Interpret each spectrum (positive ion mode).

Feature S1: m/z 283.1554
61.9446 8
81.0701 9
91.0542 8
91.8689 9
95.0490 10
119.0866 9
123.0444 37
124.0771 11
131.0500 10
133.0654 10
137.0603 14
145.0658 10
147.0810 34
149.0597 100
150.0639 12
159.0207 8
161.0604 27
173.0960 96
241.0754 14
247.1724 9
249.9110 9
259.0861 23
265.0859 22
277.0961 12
Small ions: 123.0444 C7H7O2+, 95.0490 C6H7O+, 91.0542 C7H7+, 81.0701 C6H9+. No formula scored well. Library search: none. It comes off at 214 s.

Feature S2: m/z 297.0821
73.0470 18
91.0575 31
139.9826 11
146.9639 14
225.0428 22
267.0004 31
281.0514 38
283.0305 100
Probably not a sample metabolite as such: iron adduct ion, FeC10H25O4S+. It comes off at 448 s.

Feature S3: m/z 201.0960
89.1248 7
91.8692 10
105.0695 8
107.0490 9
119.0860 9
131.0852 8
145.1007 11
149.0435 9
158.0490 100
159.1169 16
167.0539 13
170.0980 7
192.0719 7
No formula scored well. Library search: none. It comes off at 225 s.

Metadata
Instrument: Q Exactive
Study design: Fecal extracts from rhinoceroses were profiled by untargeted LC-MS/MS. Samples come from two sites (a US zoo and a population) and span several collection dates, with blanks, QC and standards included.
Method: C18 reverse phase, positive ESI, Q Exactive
Run type: pooled QC
Title: SD Zoo - Rhino fecal samples 2019
Tags: Rhino, fecal
